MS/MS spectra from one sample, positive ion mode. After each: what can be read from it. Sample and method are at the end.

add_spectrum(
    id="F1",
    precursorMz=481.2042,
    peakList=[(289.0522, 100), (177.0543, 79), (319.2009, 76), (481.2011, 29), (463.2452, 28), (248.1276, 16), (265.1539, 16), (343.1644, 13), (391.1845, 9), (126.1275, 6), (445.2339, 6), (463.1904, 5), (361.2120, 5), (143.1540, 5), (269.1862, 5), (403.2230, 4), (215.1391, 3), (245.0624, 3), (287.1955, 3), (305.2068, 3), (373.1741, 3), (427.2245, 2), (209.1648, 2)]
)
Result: C22H34NaO10+; most likely C22H34O10 as [M+Na]+. No structure assigned. This scan alone may not settle the call. Retention time: 294 s.
Structure candidates for C22H34O10 [M+Na]+, most likely first: CC1=CC(O)CC(C)(C)C1C=CC(C)OC1OC(COC(=O)CC(=O)O)C(O)C(O)C1O (in silico) (0.09) | CC1=C(C=CC(C)O)C(C)(C)CC(OC2OC(COC(=O)CC(=O)O)C(O)C(O)C2O)C1 (in silico) (0.03) | not listed (0.88)
Peak formulas, by exact mass: 177.0543 C10H9O3+ | 289.0522 C9H14NaO9+ | 481.2011 precursor

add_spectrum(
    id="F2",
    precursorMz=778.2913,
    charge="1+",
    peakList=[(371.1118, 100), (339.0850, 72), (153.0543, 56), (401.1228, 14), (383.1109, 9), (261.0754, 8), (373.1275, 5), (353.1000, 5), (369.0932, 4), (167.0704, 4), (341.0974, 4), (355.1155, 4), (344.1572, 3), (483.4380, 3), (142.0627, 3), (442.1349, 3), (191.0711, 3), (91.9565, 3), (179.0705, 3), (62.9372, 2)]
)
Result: Best ion formula, uncertain: C37H48NO17+. This scan alone may not settle the call. Retention time: 294 s.
Peak formulas, by exact mass: 153.0543 C8H9O3+ | 167.0704 C9H11O3+ | 261.0754 C14H13O5+ | 339.0850 C19H15O6+ | 371.1118 C20H19O7+ | 373.1275 C20H21O7+ | 383.1109 C21H19O7+ | 401.1228 C21H21O8+

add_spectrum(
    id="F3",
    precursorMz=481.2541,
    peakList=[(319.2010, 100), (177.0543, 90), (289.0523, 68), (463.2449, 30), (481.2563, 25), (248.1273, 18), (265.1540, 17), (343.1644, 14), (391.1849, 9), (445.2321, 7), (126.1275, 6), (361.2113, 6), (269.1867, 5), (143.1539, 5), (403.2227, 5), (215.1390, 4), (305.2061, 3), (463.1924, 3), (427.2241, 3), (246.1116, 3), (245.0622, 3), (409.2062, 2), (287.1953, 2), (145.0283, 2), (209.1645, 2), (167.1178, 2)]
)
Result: Best ion formula, uncertain: C24H37N2O8+. Retention time: 295 s.
Peak formulas, by exact mass: 126.1275 C8H16N+ | 143.1539 C8H19N2+ | 177.0543 C10H9O3+ | 248.1273 C14H18NO3+ | 265.1540 C14H21N2O3+ | 269.1867 C14H25N2O3+ | 319.2010 C18H27N2O3+ | 343.1644 C16H25NO7+• | 361.2113 C20H29N2O4+ | 391.1849 C20H27N2O6+ (C4H10O2 lost) | 403.2227 C22H31N2O5+ (C2H6O3 lost) | 445.2321 C24H33N2O6+ (2 H2O lost) | 463.2449 C24H35N2O7+ (H2O lost) | 481.2563 precursor

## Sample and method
Organism or sample type: Celtis occidentalis
MS platform: Orbitrap Fusion
Setting: botanical garden, adult live plants
Material: stem
Project: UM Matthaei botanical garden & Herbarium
